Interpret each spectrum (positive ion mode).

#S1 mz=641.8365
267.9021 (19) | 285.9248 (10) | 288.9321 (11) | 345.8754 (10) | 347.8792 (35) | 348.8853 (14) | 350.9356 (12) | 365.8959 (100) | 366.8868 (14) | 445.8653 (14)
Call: Likely inorganic or metal-containing ion. (p = 0.80). Retention time: 300 s.

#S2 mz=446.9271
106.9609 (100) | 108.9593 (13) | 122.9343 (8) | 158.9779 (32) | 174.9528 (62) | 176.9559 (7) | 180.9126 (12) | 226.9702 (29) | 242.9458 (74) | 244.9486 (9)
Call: Likely inorganic or metal-containing ion. (p = 0.80). Retention time: 70 s.

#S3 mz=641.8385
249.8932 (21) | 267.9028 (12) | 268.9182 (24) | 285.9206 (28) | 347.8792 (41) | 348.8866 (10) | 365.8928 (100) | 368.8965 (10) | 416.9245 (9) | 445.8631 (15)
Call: Likely inorganic or metal-containing ion. (p = 0.80). Retention time: 287 s.

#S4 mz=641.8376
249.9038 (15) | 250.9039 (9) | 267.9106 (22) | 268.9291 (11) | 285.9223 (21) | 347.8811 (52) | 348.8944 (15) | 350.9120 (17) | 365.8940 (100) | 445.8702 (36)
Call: Likely inorganic or metal-containing ion. (p = 0.80). Retention time: 299 s.

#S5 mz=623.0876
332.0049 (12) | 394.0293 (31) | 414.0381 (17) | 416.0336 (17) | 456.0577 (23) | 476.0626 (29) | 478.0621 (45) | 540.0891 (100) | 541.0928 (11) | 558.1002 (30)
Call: Candidate ion formulas, none certain: C18H29N2O18P2+, score 0.08. Retention time: 668 s.

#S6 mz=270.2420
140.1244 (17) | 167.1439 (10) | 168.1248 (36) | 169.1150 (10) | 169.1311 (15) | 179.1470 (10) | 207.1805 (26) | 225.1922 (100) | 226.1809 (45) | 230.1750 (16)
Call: Tentative composition C16H32NO2+. A better scan would help confirm this. Some main peaks are unassigned, so the spectrum may be mixed. Retention time: 798 s.

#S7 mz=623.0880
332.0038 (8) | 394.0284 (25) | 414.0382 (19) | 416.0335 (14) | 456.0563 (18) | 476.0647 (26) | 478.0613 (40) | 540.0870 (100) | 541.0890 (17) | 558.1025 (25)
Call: Candidate ion formulas, none certain: C18H29N2O18P2+, score 0.10. Retention time: 765 s.

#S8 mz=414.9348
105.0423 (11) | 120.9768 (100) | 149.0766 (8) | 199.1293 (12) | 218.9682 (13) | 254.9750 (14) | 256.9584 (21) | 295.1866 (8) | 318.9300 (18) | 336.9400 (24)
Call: Likely inorganic or metal-containing ion. A better scan would help confirm this. (p = 0.77). Retention time: 290 s.

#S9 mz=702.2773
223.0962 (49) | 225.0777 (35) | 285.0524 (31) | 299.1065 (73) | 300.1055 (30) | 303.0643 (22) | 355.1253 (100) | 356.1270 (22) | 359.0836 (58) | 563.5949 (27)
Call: Likely siloxane background ion. A better scan would help confirm this. (p = 0.60). Retention time: 769 s.

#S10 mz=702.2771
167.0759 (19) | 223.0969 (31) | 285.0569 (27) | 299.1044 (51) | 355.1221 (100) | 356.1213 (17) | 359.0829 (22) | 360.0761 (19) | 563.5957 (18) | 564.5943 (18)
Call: Likely siloxane background ion. A better scan would help confirm this. (p = 0.65). Retention time: 767 s.

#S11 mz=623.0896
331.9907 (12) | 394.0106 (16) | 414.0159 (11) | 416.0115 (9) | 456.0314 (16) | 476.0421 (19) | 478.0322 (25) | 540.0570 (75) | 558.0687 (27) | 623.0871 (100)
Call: Candidate ion formulas, none certain: C18H29N2O18P2+, score 0.09. Retention time: 84 s.

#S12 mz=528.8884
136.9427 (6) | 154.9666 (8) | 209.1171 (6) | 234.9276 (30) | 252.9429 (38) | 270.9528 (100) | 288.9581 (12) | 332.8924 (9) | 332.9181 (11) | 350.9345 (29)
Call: Likely inorganic or metal-containing ion. (p = 0.80). Retention time: 278 s.

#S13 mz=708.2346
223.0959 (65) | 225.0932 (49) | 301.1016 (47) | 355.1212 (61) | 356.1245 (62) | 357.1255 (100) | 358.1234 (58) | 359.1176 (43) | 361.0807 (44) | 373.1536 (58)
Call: Candidate ion formulas, none certain: C29H42NO19+, score 0.10. Retention time: 775 s.

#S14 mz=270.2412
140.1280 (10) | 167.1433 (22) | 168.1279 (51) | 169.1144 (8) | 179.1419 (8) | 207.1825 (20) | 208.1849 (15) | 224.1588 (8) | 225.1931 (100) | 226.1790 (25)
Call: Tentative composition C16H32NO2+. A better scan would help confirm this. Some main peaks are unassigned, so the spectrum may be mixed. Retention time: 796 s.

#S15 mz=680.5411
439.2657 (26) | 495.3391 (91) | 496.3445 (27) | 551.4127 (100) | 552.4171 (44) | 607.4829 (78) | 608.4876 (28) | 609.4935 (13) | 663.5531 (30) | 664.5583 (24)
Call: Candidate ion formulas, none certain: C35H74N3O9+, score 0.09. Retention time: 805 s.

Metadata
Source given for the study: Colostethus panamansis
Mass spectrometer: maXis
Extract: ethyl acetate
Medium: R2A broth
Setting: dorsal skin
Data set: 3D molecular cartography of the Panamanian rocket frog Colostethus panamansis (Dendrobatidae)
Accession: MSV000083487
